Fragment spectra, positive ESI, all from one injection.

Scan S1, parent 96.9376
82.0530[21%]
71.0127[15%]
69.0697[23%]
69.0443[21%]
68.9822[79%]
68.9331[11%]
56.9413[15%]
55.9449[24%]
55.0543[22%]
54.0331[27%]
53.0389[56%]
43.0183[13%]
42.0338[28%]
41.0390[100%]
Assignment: No formula scored well. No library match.

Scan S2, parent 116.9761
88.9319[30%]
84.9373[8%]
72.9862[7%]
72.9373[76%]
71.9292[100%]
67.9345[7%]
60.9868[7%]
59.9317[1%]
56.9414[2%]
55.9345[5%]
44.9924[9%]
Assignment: Likely inorganic or metal-containing ion. Estimated probability 0.80.

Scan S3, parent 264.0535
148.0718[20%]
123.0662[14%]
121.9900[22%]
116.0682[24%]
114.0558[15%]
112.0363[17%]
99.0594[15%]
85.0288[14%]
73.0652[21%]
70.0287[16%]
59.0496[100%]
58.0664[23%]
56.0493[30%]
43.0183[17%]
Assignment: By mass alone: 123.0662 C5H7N4+, 85.0288 C4H5O2+, 73.0652 C4H9O+, 70.0287 C3H4NO+, 59.0496 C3H7O+, 56.0493 C3H6N+, 43.0183 C2H3O+. Formula candidates: C12H11ClN3O2+ (49% of fragment height); C9H14NO6S+ (54% of fragment height). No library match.

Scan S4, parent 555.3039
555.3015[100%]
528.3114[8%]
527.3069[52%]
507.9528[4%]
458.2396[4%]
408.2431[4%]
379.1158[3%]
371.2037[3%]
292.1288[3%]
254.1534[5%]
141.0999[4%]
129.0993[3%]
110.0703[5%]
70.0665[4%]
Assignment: Precursor loses CO to 527.3069. Formula candidates: C29H44N2NaO7+ (65% of fragment height). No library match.

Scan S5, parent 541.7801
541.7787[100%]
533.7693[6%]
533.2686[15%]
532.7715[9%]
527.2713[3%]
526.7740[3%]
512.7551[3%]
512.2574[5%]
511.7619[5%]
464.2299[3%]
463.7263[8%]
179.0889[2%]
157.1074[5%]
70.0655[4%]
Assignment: By mass alone: 157.1074 C6H13N4O+, 70.0655 C4H8N+. No formula scored well. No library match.

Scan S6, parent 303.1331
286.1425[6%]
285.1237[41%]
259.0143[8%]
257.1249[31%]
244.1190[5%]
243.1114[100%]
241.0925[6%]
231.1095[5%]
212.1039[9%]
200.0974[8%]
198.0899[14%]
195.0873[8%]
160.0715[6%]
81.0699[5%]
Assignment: Likely formula C16H18N2O4 ([M+H]+, ion C16H19N2O4+). Estimated probability 0.76.
Fragment ions: m/z 81.0699 C6H9+; m/z 198.0899 C13H12NO+; m/z 243.1114 C14H15N2O2+ loss of C2H4O2; m/z 285.1237 C16H17N2O3+ loss of H2O

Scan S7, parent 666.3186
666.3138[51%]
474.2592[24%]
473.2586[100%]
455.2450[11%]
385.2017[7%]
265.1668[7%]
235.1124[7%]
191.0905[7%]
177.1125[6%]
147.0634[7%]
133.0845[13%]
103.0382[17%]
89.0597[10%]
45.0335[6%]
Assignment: By mass alone: 103.0382 C4H7O3+, 89.0597 C4H9O2+, 45.0335 C2H5O+. No formula scored well. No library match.

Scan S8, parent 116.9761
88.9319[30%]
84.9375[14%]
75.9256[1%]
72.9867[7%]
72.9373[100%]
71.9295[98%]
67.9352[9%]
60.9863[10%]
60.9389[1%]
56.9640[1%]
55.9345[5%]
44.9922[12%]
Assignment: Likely inorganic or metal-containing ion. Estimated probability 0.80.

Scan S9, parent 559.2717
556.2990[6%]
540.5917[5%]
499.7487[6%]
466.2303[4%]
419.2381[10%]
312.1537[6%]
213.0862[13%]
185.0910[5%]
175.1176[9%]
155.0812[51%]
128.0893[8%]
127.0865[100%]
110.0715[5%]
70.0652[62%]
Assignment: Ion formula probably C23H39N6O10+. Estimated probability 0.51.
Fragment ions: m/z 70.0652 C4H8N+; m/z 110.0715 C5H8N3+; m/z 127.0865 C6H11N2O+; m/z 155.0812 C7H11N2O2+; m/z 175.1176 C6H15N4O2+; m/z 185.0910 C8H13N2O3+; m/z 213.0862 C9H13N2O4+; m/z 312.1537 C14H22N3O5+; m/z 466.2303 C21H32N5O7+ loss of C2H7NO3

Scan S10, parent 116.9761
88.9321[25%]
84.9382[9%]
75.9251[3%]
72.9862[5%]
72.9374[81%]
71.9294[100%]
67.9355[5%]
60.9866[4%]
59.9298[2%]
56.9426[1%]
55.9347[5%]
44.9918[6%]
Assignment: Likely inorganic or metal-containing ion. Estimated probability 0.80.

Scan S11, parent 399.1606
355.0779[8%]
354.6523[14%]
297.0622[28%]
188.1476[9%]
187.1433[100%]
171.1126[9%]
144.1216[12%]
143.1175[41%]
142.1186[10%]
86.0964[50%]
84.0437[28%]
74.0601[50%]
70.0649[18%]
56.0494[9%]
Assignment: By mass alone: 171.1126 C8H15N2O2+, 143.1175 C7H15N2O+, 86.0964 C5H12N+, 84.0437 C4H6NO+, 74.0601 C3H8NO+, 70.0649 C4H8N+, 56.0494 C3H6N+. Formula candidates: C14H27N2O11+ (58% of fragment height). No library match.

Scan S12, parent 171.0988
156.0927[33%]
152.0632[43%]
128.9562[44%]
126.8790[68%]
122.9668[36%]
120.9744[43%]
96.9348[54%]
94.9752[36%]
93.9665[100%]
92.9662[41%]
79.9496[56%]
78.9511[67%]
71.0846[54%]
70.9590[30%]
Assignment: No formula scored well. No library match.

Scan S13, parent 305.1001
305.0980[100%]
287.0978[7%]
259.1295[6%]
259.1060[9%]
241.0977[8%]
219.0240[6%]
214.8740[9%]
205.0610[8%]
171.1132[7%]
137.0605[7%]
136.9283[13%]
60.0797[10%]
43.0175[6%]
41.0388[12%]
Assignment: By mass alone: 43.0175 C2H3O+, 41.0388 C3H5+. No formula scored well. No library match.

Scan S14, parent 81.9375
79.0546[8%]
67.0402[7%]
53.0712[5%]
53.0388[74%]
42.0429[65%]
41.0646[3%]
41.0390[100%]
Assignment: No formula scored well. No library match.

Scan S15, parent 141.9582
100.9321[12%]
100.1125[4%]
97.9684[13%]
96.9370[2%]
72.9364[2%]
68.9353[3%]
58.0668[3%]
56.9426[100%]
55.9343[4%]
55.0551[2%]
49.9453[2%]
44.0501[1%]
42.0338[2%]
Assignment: Likely inorganic or metal-containing ion. Estimated probability 0.80.

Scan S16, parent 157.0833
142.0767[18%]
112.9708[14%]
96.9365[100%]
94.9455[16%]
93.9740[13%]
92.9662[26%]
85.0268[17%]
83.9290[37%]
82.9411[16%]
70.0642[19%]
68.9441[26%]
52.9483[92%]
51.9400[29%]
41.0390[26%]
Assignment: No formula scored well. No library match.

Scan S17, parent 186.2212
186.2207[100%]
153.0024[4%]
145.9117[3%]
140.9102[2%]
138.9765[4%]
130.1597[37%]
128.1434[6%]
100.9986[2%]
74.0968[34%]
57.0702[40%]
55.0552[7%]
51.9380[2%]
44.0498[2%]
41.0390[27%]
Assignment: Ion formula probably C12H28N+. This spectrum alone may not be enough to confirm it. Estimated probability 0.83.
Fragment ions: m/z 41.0390 C3H5+; m/z 44.0498 C2H6N+; m/z 57.0702 C4H9+; m/z 74.0968 C4H12N+; m/z 128.1434 C8H18N+ loss of C4H10; m/z 130.1597 C8H20N+ loss of C4H8; m/z 186.2207 C12H28N+ precursor

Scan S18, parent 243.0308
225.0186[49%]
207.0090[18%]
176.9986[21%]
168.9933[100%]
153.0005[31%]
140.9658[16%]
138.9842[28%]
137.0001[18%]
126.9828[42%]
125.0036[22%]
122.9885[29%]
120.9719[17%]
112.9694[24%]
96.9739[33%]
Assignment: Reads as iron adduct ion (FeC10H14NONa+). Estimated probability 0.87.

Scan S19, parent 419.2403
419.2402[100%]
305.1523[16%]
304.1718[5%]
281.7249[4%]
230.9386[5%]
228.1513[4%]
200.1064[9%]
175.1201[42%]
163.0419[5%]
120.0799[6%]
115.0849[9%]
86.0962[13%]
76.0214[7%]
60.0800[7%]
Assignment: By mass alone: 120.0799 C8H10N+, 86.0962 C5H12N+, 60.0800 C3H10N+. No formula scored well. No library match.

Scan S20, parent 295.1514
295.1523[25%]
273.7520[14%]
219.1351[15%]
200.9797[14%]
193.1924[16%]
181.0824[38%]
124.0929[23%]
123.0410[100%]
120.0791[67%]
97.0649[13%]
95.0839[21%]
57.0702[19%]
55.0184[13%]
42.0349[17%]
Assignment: By mass alone: 97.0649 C6H9O+, 57.0702 C4H9+, 55.0184 C3H3O+. No formula scored well. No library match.

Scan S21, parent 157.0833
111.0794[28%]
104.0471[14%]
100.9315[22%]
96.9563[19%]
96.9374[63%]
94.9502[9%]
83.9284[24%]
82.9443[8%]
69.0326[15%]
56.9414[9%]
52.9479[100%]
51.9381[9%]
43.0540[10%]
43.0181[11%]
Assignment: By mass alone: 43.0540 C3H7+. No formula scored well. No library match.

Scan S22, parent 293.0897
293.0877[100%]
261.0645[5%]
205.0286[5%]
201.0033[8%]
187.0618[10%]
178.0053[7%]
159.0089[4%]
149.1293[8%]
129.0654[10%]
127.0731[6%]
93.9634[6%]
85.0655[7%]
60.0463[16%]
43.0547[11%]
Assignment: By mass alone: 129.0654 C5H9N2O2+, 43.0547 C3H7+. No formula scored well. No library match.

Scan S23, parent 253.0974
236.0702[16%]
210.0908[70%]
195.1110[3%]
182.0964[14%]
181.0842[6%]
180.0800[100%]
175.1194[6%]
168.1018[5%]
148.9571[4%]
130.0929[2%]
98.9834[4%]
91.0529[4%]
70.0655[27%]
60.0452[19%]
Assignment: Tentatively Oxcarbazepine, NC(=O)N1c2ccccc2CC(=O)c2ccccc21 (C15H12N2O2, [M+H]+). Likely class: Benzazepines. Estimated probability 0.58.
Fragment ions: m/z 60.0452 C2H6NO+; m/z 180.0800 C13H10N+ loss of C2H3NO2; m/z 182.0964 C13H12N+ loss of C2HNO2; m/z 210.0908 C14H12NO+ loss of HNCO; m/z 236.0702 C15H10NO2+ loss of NH3
Candidates for C15H12N2O2 [M+H]+, with the chance of each: Oxcarbazepine, NC(=O)N1c2ccccc2CC(=O)c2ccccc21, p=0.58; Carbamazepine-10,11-epoxide, NC(=O)N1c2ccccc2C2OC2c2ccccc21, p=0.19; other, p=0.23

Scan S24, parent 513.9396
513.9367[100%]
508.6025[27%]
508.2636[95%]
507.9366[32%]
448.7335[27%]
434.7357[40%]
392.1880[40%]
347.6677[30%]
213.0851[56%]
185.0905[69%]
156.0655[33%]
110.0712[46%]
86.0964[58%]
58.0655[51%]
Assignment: By mass alone: 156.0655 C7H10NO3+, 110.0712 C5H8N3+, 86.0964 C5H12N+, 58.0655 C3H8N+. No formula scored well. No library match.

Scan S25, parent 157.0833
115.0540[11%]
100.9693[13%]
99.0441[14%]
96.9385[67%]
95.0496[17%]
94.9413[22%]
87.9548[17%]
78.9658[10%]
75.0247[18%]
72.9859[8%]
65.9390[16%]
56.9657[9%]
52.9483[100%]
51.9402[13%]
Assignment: By mass alone: 99.0441 C5H7O2+. No formula scored well. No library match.

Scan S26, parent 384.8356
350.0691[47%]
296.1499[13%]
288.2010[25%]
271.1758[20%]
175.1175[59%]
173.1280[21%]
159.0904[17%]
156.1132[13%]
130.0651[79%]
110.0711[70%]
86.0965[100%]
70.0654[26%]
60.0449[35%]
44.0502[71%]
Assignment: By mass alone: 173.1280 C8H17N2O2+, 130.0651 C9H8N+, 110.0711 C5H8N3+, 86.0965 C5H12N+, 70.0654 C4H8N+, 60.0449 C2H6NO+. No formula scored well. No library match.

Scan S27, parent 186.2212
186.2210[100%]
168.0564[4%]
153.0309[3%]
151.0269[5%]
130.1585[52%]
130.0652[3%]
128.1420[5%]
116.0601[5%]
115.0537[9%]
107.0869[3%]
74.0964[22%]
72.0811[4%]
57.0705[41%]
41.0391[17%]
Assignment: Ion formula probably C12H28N+. This spectrum alone may not be enough to confirm it. Estimated probability 0.84.
Fragment ions: m/z 41.0391 C3H5+; m/z 57.0705 C4H9+; m/z 72.0811 C4H10N+; m/z 74.0964 C4H12N+; m/z 130.1585 C8H20N+ loss of C4H8; m/z 186.2210 C12H28N+ precursor

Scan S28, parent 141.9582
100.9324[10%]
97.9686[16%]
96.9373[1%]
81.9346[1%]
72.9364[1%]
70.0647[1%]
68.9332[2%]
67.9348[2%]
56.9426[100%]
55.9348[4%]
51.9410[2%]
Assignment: Likely inorganic or metal-containing ion. Estimated probability 0.80.

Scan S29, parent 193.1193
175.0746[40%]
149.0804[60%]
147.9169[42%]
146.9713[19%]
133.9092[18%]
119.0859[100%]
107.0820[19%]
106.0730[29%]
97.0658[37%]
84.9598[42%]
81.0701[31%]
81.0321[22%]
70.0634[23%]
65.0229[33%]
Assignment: By mass alone: 81.0701 C6H9+. No formula scored well. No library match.

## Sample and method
Sample origin: Homo sapiens
Instrument: 6545 Q-TOF LC/MS
Study: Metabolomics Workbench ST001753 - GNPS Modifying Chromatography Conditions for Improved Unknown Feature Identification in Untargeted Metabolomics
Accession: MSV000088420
